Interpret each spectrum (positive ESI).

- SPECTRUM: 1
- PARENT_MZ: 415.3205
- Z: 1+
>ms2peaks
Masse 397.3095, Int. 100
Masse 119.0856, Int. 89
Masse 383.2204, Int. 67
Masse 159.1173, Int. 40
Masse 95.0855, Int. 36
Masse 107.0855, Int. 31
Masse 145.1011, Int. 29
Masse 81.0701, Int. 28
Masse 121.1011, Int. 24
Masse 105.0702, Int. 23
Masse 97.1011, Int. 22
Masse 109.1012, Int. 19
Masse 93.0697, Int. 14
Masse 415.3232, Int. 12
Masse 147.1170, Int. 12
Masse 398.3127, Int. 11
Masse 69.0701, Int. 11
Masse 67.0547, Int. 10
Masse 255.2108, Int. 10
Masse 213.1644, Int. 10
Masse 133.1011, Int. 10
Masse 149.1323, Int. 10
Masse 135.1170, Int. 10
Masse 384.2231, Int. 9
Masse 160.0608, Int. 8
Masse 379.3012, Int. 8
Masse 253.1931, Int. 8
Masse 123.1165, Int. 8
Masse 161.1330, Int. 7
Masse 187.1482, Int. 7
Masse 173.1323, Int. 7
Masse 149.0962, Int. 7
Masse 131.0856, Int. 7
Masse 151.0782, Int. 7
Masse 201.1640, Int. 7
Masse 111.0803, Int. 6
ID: [M+H-2H2O]+ of C27H46O5; a weak lead is trihydroxycholestanoic acid, CC(CCCC(C)C1CCC2C3C(O)CC4CC(O)CCC4(C)C3CC(O)C12C)C(=O)O or something close to it. RT = 5.5 min.
Peak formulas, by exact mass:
415.3232: precursor
397.3095: C27H41O2+
379.3012: C27H39O+
255.2108: C19H27+
213.1644: C16H21+
201.1640: C15H21+
187.1482: C14H19+
173.1323: C13H17+
161.1330: C12H17+
159.1173: C12H15+
149.1323: C11H17+
149.0962: C10H13O+
147.1170: C11H15+
145.1011: C11H13+
135.1170: C10H15+
133.1011: C10H13+
131.0856: C10H11+
123.1165: C9H15+
121.1011: C9H13+
119.0856: C9H11+
111.0803: C7H11O+
109.1012: C8H13+
107.0855: C8H11+
105.0702: C8H9+
97.1011: C7H13+
95.0855: C7H11+
93.0697: C7H9+
81.0701: C6H9+
69.0701: C5H9+
67.0547: C5H7+
Chance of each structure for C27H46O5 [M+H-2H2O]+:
trihydroxycholestanoic acid, CC(CCCC(C)C1CCC2C3C(O)CC4CC(O)CCC4(C)C3CC(O)C12C)C(=O)O 0.16
CCC1C(O)C2C(CC(O)C3(C)C(C(C)CC(C)C(=O)O)CCC23)C2(C)CCC(O)CC12 0.03
none of these 0.81

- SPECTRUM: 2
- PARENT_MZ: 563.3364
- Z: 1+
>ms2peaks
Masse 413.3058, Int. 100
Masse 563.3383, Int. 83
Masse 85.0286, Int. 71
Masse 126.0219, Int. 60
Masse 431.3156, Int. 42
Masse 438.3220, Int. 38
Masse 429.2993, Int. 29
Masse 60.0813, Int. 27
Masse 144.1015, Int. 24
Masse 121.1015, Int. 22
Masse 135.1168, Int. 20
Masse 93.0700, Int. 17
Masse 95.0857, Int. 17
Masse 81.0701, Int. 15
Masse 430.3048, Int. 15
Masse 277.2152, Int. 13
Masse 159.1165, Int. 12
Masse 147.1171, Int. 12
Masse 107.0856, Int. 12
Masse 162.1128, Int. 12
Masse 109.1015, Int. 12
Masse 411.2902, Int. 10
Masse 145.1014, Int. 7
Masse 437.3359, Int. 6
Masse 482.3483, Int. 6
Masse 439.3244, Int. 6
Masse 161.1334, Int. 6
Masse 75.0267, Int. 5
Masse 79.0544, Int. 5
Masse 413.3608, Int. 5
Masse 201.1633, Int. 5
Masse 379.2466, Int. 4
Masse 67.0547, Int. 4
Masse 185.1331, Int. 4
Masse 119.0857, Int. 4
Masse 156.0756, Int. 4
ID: Likely formula C27H50N2O8S ([M+H]+, ion C27H51N2O8S+). RT = 4.6 min.
Peak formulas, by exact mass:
563.3383: precursor
482.3483: C27H48NO6+
438.3220: C25H44NO5+
413.3608: C25H49O4+
411.2902: C19H43N2O5S+
379.2466: C22H35O5+
277.2152: C18H29O2+
201.1633: C15H21+
185.1331: C14H17+
162.1128: C7H16NO3+
161.1334: C12H17+
159.1165: C12H15+
147.1171: C11H15+
145.1014: C11H13+
144.1015: C7H14NO2+
135.1168: C10H15+
126.0219: C2H8NO3S+
121.1015: C9H13+
119.0857: C9H11+
109.1015: C8H13+
107.0856: C8H11+
95.0857: C7H11+
93.0700: C7H9+
85.0286: C4H5O2+
81.0701: C6H9+
79.0544: C6H7+
75.0267: C3H7S+
67.0547: C5H7+
60.0813: C3H10N+
Chance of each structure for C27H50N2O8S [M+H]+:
C[N+](C)(C)CC(CC(=O)[O-])OC(=O)CCCCCCCC=CCCCCCCCC(=O)NCCS(=O)(=O)O (in silico) 0.19
none of these 0.81

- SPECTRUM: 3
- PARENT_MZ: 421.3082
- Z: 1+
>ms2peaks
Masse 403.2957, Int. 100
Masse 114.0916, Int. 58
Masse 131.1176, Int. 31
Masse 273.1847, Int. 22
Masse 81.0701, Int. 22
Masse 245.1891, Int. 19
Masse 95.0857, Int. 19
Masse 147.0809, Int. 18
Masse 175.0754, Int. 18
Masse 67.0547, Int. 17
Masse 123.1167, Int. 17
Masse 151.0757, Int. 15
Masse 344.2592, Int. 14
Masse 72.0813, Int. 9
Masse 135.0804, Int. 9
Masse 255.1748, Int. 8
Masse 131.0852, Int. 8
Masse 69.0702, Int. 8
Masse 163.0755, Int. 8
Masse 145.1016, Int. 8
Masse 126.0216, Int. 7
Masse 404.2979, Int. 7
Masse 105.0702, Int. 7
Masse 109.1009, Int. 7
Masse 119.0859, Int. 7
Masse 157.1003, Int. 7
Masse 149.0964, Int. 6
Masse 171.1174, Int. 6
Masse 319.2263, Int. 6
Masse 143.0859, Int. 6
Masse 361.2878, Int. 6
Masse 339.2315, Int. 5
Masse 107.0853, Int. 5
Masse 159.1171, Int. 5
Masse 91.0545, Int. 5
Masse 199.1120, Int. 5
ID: Likely formula C24H40N2O4 ([M+H]+, ion C24H41N2O4+). RT = 5.2 min.
Peak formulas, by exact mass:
403.2957: C24H39N2O3+
344.2592: C22H34NO2+
339.2315: C23H31O2+
319.2263: C20H31O3+
273.1847: C18H25O2+
245.1891: C17H25O+
199.1120: C14H15O+
175.0754: C11H11O2+
171.1174: C13H15+
163.0755: C10H11O2+
159.1171: C12H15+
151.0757: C9H11O2+
149.0964: C10H13O+
147.0809: C10H11O+
145.1016: C11H13+
143.0859: C11H11+
135.0804: C9H11O+
131.1176: C6H15N2O+
131.0852: C10H11+
123.1167: C9H15+
119.0859: C9H11+
114.0916: C6H12NO+
109.1009: C8H13+
107.0853: C8H11+
105.0702: C8H9+
95.0857: C7H11+
91.0545: C7H7+
81.0701: C6H9+
72.0813: C4H10N+
69.0702: C5H9+
67.0547: C5H7+

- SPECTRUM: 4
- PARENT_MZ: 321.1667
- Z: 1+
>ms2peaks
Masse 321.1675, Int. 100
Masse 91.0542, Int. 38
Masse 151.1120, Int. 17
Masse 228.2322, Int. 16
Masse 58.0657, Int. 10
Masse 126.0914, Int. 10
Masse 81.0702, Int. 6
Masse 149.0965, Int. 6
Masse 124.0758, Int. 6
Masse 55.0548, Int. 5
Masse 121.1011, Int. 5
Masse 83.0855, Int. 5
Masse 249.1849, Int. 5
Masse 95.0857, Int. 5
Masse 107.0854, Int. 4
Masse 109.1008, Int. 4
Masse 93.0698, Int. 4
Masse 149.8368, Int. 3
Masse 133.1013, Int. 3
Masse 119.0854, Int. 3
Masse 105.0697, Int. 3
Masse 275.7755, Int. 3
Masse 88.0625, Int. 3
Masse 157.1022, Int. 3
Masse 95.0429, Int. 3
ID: Tentative composition C16H26NaO5+. Another ion of the same compound would help confirm this. RT = 4.5 min.
Peak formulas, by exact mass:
321.1675: precursor
157.1022: C12H13+
151.1120: C10H15O+
149.0965: C10H13O+
133.1013: C10H13+
121.1011: C9H13+
119.0854: C9H11+
109.1008: C8H13+
107.0854: C8H11+
105.0697: C8H9+
95.0857: C7H11+
93.0698: C7H9+
91.0542: C7H7+
83.0855: C6H11+
81.0702: C6H9+
55.0548: C4H7+

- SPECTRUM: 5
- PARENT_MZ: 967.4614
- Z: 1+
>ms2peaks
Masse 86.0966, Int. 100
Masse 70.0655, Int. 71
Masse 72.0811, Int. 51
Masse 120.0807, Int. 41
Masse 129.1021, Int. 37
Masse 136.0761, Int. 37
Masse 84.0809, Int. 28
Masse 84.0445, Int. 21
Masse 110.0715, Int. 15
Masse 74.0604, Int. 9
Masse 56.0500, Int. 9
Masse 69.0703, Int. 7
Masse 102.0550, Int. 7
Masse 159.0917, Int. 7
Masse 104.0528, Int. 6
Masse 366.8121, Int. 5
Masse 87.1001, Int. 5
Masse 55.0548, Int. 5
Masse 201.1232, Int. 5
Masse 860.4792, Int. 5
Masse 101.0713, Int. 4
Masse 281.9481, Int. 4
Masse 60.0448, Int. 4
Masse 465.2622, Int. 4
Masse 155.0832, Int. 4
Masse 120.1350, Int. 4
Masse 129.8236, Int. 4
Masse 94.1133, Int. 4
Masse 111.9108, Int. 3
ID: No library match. No formula scored well. Low-mass fragments fit 159.0917 C10H11N2+, 136.0761 C8H10NO+, 120.0807 C8H10N+, 102.0550 C4H8NO2+, 86.0966 C5H12N+, 84.0809 C5H10N+, 84.0445 C4H6NO+, 74.0604 C3H8NO+, 72.0811 C4H10N+, 70.0655 C4H8N+, 69.0703 C5H9+, 56.0500 C3H6N+. Commonly read as 136.0761 (tyrosine immonium), 120.0807 (phenylalanine immonium), 86.0966 (leucine or isoleucine immonium), though other structures fit. RT = 4.8 min

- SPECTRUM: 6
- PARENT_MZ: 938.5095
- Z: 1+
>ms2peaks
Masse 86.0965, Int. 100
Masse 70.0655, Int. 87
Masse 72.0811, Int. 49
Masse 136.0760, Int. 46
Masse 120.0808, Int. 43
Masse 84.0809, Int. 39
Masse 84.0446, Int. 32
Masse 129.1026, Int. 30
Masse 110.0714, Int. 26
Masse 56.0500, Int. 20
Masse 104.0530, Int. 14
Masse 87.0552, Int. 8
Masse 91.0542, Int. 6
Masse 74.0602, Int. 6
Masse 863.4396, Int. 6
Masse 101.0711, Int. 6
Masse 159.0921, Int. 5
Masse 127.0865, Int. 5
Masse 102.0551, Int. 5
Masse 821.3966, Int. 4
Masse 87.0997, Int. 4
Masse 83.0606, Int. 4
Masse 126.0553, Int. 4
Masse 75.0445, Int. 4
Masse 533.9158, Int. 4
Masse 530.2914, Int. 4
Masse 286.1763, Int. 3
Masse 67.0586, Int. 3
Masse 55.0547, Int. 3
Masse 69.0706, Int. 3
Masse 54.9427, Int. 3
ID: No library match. No formula scored well. Low-mass fragments fit 159.0921 C10H11N2+, 136.0760 C8H10NO+, 129.1026 C6H13N2O+, 120.0808 C8H10N+, 110.0714 C5H8N3+, 101.0711 C4H9N2O+, 91.0542 C7H7+, 87.0552 C3H7N2O+, 86.0965 C5H12N+, 84.0809 C5H10N+, 84.0446 C4H6NO+, 74.0602 C3H8NO+, 72.0811 C4H10N+, 70.0655 C4H8N+, 56.0500 C3H6N+. Commonly read as 136.0760 (tyrosine immonium), 120.0808 (phenylalanine immonium), 110.0714 (histidine immonium), though other structures fit. RT = 4.6 min

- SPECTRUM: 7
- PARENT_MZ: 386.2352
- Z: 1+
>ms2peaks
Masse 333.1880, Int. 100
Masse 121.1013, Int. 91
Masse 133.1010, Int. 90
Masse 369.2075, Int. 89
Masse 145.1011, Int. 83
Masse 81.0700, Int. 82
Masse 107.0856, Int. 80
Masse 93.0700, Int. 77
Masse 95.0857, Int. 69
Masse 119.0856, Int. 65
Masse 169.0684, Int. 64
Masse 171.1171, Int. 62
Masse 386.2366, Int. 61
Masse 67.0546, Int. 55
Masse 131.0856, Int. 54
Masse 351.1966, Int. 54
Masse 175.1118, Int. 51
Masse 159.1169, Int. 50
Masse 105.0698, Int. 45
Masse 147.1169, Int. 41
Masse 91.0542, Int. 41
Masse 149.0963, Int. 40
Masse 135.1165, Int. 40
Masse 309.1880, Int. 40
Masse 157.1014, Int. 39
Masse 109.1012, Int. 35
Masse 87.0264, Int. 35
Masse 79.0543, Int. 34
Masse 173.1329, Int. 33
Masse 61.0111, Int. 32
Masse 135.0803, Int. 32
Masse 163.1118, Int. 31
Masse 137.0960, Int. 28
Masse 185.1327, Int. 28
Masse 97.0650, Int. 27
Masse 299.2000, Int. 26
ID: Likely formula C20H32O4S ([M+NH4]+, ion C20H36NO4S+). RT = 4.6 min.
Peak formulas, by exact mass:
386.2366: precursor
333.1880: C20H29O2S+
309.1880: C18H29O2S+
299.2000: C20H27O2+
185.1327: C14H17+
175.1118: C12H15O+
173.1329: C13H17+
171.1171: C13H15+
169.0684: C9H13OS+
163.1118: C11H15O+
159.1169: C12H15+
157.1014: C12H13+
149.0963: C10H13O+
147.1169: C11H15+
145.1011: C11H13+
137.0960: C9H13O+
135.1165: C10H15+
135.0803: C9H11O+
133.1010: C10H13+
131.0856: C10H11+
121.1013: C9H13+
119.0856: C9H11+
109.1012: C8H13+
107.0856: C8H11+
105.0698: C8H9+
97.0650: C6H9O+
95.0857: C7H11+
93.0700: C7H9+
91.0542: C7H7+
87.0264: C4H7S+
81.0700: C6H9+
79.0543: C6H7+
67.0546: C5H7+
61.0111: C2H5S+

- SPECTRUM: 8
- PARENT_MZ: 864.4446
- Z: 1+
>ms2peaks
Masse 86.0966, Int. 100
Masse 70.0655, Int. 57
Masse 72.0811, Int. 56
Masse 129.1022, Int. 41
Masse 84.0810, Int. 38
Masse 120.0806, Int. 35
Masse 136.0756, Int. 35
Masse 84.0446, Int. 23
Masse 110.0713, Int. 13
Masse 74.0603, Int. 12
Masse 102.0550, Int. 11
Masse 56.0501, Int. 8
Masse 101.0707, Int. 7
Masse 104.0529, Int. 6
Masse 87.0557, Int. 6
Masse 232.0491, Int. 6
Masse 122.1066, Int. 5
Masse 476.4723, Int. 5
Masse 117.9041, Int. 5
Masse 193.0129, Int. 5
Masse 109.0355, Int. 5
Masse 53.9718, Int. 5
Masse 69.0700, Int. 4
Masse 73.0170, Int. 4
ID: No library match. No formula scored well. Low-mass fragments fit 120.0806 C8H10N+, 110.0713 C5H8N3+, 102.0550 C4H8NO2+, 101.0707 C4H9N2O+, 87.0557 C3H7N2O+, 86.0966 C5H12N+, 84.0810 C5H10N+, 84.0446 C4H6NO+, 74.0603 C3H8NO+, 72.0811 C4H10N+, 70.0655 C4H8N+, 56.0501 C3H6N+. Commonly read as 120.0806 (phenylalanine immonium), 86.0966 (leucine or isoleucine immonium), 84.0810 (lysine or pipecolate immonium), though other structures fit. RT = 4.9 min

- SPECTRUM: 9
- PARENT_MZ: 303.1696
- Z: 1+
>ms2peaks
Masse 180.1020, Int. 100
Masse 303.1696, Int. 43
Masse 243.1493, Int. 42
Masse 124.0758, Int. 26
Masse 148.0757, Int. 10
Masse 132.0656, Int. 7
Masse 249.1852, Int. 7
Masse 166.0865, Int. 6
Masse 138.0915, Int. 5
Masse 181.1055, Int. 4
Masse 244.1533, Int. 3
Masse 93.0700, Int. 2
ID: Likely formula C17H22N2O3 ([M+H]+, ion C17H23N2O3+). RT = 4.5 min.
Peak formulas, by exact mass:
303.1696: precursor
243.1493: C15H19N2O+
180.1020: C10H14NO2+
166.0865: C9H12NO2+
148.0757: C9H10NO+
138.0915: C8H12NO+
132.0656: C5H10NO3+
124.0758: C7H10NO+
Chance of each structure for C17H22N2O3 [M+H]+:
CCC1=C(C)C(=O)NC1=Cc1[nH]c(C)c(CCC(=O)O)c1C 0.17
CCC1=C(C)C(=O)NC1=Cc1[nH]c(C)c(CC(=O)OC)c1C 0.04
C=CC1=C(C)C(Cc2[nH]cc(CCC(=O)OC)c2C)NC1=O 0.04
none of these 0.75

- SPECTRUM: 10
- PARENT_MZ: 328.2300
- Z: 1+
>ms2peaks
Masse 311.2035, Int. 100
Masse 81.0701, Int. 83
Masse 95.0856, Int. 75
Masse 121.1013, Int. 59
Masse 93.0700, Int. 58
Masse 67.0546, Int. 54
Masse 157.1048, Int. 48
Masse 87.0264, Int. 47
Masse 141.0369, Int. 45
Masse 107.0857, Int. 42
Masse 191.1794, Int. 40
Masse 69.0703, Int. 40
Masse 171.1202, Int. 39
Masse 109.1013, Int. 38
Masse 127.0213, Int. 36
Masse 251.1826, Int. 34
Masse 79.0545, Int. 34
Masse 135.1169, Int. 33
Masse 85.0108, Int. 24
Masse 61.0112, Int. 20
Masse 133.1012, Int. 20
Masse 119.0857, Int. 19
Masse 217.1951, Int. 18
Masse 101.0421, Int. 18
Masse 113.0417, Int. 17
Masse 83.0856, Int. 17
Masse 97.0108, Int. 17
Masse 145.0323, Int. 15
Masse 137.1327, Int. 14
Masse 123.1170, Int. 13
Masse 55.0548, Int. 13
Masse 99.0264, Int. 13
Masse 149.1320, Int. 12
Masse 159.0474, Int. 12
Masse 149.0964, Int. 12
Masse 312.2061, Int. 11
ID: Composition C18H34NO2S+; not identified further. A better scan would help confirm this. RT = 5.3 min.
Peak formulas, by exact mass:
311.2035: C18H31O2S+
251.1826: C16H27S+
217.1951: C16H25+
191.1794: C14H23+
171.1202: C10H19S+
159.0474: C7H11O2S+
157.1048: C9H17S+
149.1320: C11H17+
149.0964: C10H13O+
145.0323: C6H9O2S+
141.0369: C7H9OS+
137.1327: C10H17+
135.1169: C10H15+
133.1012: C10H13+
127.0213: C6H7OS+
123.1170: C9H15+
121.1013: C9H13+
119.0857: C9H11+
113.0417: C6H9S+
109.1013: C8H13+
107.0857: C8H11+
101.0421: C5H9S+
99.0264: C5H7S+
97.0108: C5H5S+
95.0856: C7H11+
93.0700: C7H9+
87.0264: C4H7S+
85.0108: C4H5S+
83.0856: C6H11+
81.0701: C6H9+
79.0545: C6H7+
69.0703: C5H9+
67.0546: C5H7+
61.0112: C2H5S+
55.0548: C4H7+

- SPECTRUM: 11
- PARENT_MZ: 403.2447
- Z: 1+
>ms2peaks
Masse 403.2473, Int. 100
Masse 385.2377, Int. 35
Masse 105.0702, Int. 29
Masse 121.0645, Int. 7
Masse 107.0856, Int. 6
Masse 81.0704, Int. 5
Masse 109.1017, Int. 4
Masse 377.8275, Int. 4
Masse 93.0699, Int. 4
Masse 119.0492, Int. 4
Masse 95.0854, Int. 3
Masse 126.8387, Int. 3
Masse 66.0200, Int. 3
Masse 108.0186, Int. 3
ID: Likely formula C22H36O5 ([M+Na]+, ion C22H36NaO5+). RT = 4.9 min.
Peak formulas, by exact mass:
403.2473: precursor
121.0645: C8H9O+
119.0492: C8H7O+
109.1017: C8H13+
107.0856: C8H11+
105.0702: C8H9+
95.0854: C7H11+
93.0699: C7H9+
81.0704: C6H9+
Chance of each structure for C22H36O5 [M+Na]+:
Limaprost, CCCCC(C)CC(O)C=CC1C(O)CC(=O)C1CCCCC=CC(=O)O 0.33
16,16-dimethyl Prostaglandin E2, CCCCC(C)(C)C(O)C=CC1C(O)CC(=O)C1CC=CCCCC(=O)O 0.07
none of these 0.60

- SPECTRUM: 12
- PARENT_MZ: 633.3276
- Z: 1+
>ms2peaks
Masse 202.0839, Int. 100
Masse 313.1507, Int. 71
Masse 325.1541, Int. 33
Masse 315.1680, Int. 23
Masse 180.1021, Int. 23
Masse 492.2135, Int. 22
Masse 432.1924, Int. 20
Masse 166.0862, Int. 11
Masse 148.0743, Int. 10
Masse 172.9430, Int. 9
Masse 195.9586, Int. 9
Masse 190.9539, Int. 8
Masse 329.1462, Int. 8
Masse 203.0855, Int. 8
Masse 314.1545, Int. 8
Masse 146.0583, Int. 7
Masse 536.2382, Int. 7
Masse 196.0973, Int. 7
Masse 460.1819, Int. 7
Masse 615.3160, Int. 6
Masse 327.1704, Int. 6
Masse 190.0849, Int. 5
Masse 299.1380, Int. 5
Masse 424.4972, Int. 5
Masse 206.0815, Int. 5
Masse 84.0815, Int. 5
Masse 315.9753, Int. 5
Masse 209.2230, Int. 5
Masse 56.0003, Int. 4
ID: Likely formula C33H46N4O7 ([M+Na]+, ion C33H46N4NaO7+). RT = 4.7 min.
Peak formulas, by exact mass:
615.3160: C33H44N4NaO6+
432.1924: C25H26N3O4+
327.1704: C19H23N2O3+
313.1507: C13H21N4O5+
206.0815: C11H12NO3+
202.0839: C10H13NNaO2+
196.0973: C10H14NO3+
180.1021: C10H14NO2+
166.0862: C9H12NO2+
146.0583: C7H9NNaO+
84.0815: C5H10N+

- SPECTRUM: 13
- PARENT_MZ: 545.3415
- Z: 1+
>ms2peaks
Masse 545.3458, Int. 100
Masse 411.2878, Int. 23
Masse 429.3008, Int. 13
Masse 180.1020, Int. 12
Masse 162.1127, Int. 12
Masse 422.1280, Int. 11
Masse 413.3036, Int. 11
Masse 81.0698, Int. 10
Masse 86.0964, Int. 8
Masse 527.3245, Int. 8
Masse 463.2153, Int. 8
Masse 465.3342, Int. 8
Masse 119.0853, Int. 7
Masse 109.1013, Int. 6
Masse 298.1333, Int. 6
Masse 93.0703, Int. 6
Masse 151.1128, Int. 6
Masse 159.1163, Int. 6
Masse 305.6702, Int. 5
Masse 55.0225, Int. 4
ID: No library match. No formula scored well. Low-mass fragments fit 162.1127 C7H16NO3+, 159.1163 C12H15+, 119.0853 C9H11+, 109.1013 C8H13+, 93.0703 C7H9+, 86.0964 C5H12N+, 81.0698 C6H9+. Commonly read as 86.0964 (leucine or isoleucine immonium), though other structures fit. RT = 4.5 min

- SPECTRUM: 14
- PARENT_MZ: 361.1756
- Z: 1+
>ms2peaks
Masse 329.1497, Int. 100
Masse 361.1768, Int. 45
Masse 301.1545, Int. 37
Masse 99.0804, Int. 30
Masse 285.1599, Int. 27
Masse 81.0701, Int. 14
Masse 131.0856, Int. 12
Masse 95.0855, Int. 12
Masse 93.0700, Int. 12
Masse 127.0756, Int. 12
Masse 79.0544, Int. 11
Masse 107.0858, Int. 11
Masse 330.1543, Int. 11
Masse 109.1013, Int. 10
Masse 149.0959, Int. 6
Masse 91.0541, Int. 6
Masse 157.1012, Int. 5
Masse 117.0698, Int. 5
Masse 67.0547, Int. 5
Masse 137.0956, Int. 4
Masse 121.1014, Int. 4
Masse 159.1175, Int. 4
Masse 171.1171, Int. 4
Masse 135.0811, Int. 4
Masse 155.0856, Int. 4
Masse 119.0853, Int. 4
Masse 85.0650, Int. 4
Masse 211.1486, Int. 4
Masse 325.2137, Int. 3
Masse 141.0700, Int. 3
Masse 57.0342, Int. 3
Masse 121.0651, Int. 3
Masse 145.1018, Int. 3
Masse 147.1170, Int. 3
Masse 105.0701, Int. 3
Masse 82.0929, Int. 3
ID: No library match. Tentative formulas, best first: C19H25N2O5+ 0.57. Top candidate: [M+H]+ of C19H24N2O5. If C19H25N2O5+: peaks explained: 329.1497 C18H21N2O4+, 301.1545 C17H21N2O3+, 285.1599 C17H21N2O2+, 171.1171 C13H15+, 159.1175 C12H15+, 157.1012 C12H13+, 155.0856 C12H11+, 149.0959 C10H13O+, 137.0956 C9H13O+, 135.0811 C9H11O+, 131.0856 C10H11+, 127.0756 C7H11O2+, 121.1014 C9H13+, 119.0853 C9H11+, 117.0698 C9H9+, 109.1013 C8H13+, 107.0858 C8H11+, 99.0804 C6H11O+, 95.0855 C7H11+, 93.0700 C7H9+, 91.0541 C7H7+, 85.0650 C5H9O+, 81.0701 C6H9+, 79.0544 C6H7+, 67.0547 C5H7+. Precursor loses CH4O to 329.1497, C2H4O2 to 301.1545. RT = 4.8 min

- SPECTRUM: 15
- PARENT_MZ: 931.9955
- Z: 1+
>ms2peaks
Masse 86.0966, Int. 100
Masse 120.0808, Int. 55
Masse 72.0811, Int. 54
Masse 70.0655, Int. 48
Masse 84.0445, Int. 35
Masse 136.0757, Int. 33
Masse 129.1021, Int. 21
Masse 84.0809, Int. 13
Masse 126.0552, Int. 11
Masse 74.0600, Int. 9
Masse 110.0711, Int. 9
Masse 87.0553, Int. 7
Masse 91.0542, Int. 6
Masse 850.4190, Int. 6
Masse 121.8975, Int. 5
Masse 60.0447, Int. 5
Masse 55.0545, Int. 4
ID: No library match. No formula scored well. Low-mass fragments fit 126.0552 C6H8NO2+, 120.0808 C8H10N+, 110.0711 C5H8N3+, 91.0542 C7H7+, 87.0553 C3H7N2O+, 86.0966 C5H12N+, 84.0809 C5H10N+, 84.0445 C4H6NO+, 74.0600 C3H8NO+, 72.0811 C4H10N+, 70.0655 C4H8N+, 60.0447 C2H6NO+. Commonly read as 120.0808 (phenylalanine immonium), 86.0966 (leucine or isoleucine immonium), 84.0445 (glutamate or glutamine fragment), though other structures fit. RT = 5.4 min

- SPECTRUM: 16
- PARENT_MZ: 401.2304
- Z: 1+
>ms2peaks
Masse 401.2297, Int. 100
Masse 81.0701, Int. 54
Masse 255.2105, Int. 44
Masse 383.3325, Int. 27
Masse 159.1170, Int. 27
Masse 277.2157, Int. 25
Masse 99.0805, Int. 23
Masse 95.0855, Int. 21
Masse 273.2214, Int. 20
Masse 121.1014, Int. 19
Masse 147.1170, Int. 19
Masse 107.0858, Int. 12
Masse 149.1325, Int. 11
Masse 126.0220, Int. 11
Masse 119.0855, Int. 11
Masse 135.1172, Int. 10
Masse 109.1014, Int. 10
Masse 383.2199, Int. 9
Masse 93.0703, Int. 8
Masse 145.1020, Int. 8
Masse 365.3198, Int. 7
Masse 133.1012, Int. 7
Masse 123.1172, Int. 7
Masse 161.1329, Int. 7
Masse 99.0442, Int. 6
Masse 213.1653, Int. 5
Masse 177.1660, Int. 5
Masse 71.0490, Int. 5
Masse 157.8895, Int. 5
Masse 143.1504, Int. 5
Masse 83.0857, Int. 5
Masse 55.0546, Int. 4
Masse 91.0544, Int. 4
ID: Tentative composition C22H34NaO5+. Another ion of the same compound would help confirm this. RT = 5.3 min.
Peak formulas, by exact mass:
401.2297: precursor
383.2199: C22H32NaO4+
277.2157: C18H29O2+
273.2214: C19H29O+
255.2105: C19H27+
161.1329: C12H17+
159.1170: C12H15+
149.1325: C11H17+
147.1170: C11H15+
145.1020: C11H13+
135.1172: C10H15+
133.1012: C10H13+
123.1172: C9H15+
121.1014: C9H13+
119.0855: C9H11+
109.1014: C8H13+
107.0858: C8H11+
99.0805: C6H11O+
99.0442: C5H7O2+
95.0855: C7H11+
93.0703: C7H9+
91.0544: C7H7+
83.0857: C6H11+
81.0701: C6H9+
71.0490: C4H7O+
55.0546: C4H7+
